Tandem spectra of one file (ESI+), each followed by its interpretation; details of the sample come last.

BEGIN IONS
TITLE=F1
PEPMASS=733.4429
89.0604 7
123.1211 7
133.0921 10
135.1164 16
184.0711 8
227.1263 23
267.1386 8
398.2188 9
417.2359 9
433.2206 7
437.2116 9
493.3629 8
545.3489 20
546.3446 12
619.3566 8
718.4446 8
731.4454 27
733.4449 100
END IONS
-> Fragments with one fitting formula: 135.1164 C10H15+, 89.0604 C4H9O2+. Often a marker: 89.0604 (polyethylene glycol unit); isomers are possible. It comes off at 7.2 min.

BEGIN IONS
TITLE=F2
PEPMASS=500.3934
81.0706 12 C6H9+
101.0608 10
109.1010 7 C8H13+
121.1029 10
126.0672 7
129.0530 11
149.0965 18 C10H13O+
150.0991 10
163.1125 18 C11H15O+
167.1082 31
168.1091 9
191.1075 30 C12H15O2+
192.1059 10
209.1168 100 C12H17O3+
210.1226 18
239.2422 8
245.1391 8 C12H21O5+
313.2722 12 C19H37O3+
END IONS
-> Best ion formula, uncertain: C28H54NO6+. This scan alone may not settle the call. (p = 0.85). It comes off at 8.0 min.

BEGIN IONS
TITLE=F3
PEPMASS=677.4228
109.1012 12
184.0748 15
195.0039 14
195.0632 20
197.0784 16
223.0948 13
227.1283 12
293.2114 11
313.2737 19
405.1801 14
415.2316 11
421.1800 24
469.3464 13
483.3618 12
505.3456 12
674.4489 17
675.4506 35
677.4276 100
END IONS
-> Fragments with one fitting formula: 109.1012 C8H13+. It comes off at 8.0 min.

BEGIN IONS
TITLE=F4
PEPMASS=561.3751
180.1747 4
233.1169 3 C14H17O3+
235.0946 4 C11H16NaO4+
249.1107 37
250.1145 6
251.1111 4 C10H19O7+
261.1499 3 C16H21O3+
263.1619 24 C14H24NaO3+
264.1492 3
282.2797 7
305.1340 15
306.1483 4
310.3162 6
313.2752 5 C19H37O3+
319.2222 6
349.2705 5 C20H38NaO3+
559.3984 14
561.3765 100 C31H54NaO7+ (precursor)
END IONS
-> Best ion formula, uncertain: C31H54NaO7+. This scan alone may not settle the call. (p = 0.73). It comes off at 8.0 min.

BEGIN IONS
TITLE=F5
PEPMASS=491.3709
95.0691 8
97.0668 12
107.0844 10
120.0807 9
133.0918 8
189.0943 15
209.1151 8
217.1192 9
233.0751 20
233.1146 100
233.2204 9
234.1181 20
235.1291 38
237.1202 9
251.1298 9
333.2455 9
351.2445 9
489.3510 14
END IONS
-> Fragments with one fitting formula: 120.0807 C8H10N+. It comes off at 8.2 min.

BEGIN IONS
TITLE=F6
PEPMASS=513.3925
95.0855 14 C7H11+
119.0857 18 C9H11+
121.1004 15 C9H13+
133.1023 14
147.1151 14
161.1348 13
175.1532 13
189.1636 62 C14H21+
190.1688 25
191.1820 34
201.1619 14
203.1796 100 C15H23+
204.1835 21
217.1915 14
231.2120 17 C17H27+
233.1166 18 C14H17O3+
393.3547 17
394.3517 17
END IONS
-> Best ion formula, uncertain: C33H53O4+. This scan alone may not settle the call. (p = 0.76). It comes off at 8.9 min.

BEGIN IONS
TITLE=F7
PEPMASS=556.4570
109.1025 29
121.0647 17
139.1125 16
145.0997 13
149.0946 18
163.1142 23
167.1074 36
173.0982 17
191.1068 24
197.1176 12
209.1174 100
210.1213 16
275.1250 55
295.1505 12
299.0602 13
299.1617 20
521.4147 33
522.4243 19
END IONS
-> Best ion formula, uncertain: C32H62NO6+. This scan alone may not settle the call. It comes off at 8.9 min.

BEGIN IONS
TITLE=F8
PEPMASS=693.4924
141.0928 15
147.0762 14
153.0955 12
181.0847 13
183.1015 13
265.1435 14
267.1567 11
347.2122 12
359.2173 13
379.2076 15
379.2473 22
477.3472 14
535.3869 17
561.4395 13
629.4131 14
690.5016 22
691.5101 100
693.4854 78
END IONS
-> Fragments with one fitting formula: 147.0762 C5H11N2O3+. It comes off at 8.9 min.

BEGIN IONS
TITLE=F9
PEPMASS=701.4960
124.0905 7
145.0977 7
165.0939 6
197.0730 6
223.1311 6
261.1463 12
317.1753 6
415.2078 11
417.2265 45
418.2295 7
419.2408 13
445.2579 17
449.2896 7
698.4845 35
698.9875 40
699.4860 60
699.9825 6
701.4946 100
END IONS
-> No confident match or formula. It comes off at 9.0 min.

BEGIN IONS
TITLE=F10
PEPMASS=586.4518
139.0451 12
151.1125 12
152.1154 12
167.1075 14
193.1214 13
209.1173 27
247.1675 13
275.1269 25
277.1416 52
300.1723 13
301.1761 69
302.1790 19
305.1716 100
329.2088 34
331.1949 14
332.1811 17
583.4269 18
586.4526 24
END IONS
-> Fragments with one fitting formula: 151.1125 C10H15O+. It comes off at 9.2 min.

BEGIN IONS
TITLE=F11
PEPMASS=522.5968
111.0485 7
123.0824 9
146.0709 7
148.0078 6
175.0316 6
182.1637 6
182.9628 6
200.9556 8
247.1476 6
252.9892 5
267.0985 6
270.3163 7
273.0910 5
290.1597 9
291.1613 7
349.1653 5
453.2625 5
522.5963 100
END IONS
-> Best ion formula, uncertain: C36H76N+. It comes off at 9.4 min.

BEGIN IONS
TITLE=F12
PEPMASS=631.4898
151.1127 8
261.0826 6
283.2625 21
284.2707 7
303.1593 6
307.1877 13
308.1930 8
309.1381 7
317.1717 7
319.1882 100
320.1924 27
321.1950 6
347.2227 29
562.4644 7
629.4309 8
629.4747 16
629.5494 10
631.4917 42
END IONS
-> Fragments with one fitting formula: 151.1127 C10H15O+. Candidate ion formulas, none certain: C34H67N2O8+ 0.15. It comes off at 9.6 min.

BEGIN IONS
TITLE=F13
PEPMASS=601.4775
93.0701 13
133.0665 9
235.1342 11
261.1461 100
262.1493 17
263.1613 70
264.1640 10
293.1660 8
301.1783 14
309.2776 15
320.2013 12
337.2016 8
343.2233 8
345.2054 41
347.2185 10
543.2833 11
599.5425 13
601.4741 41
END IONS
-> Fragments with one fitting formula: 93.0701 C7H9+. It comes off at 9.7 min.

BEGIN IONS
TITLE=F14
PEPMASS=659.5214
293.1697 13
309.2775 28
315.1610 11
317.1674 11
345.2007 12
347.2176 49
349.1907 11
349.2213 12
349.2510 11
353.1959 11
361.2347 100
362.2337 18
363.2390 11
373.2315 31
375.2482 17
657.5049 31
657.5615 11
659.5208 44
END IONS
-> Candidate ion formulas, none certain: C36H71N2O8+ 0.13. It comes off at 9.7 min.

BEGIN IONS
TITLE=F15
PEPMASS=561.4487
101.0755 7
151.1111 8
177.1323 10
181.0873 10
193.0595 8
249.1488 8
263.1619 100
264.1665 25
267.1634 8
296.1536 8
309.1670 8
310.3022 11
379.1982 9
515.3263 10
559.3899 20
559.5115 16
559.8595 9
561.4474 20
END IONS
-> Best ion formula, uncertain: C35H61O5+. This scan alone may not settle the call. It comes off at 9.8 min.

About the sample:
Organism: Homo sapiens
MS platform: maXis
Preparation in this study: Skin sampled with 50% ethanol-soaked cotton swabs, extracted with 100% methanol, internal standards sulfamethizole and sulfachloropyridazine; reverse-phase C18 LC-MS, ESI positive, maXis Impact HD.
Run details: treatment: immunosuppressant therapy after organ transplant; time: clinic visit; side: Left; extract: methanol 100%; material: face skin swab; clinical group: transplant recipients, chronic illness; method: reverse phase C18, ESI positive, maXis Impact HD
Study: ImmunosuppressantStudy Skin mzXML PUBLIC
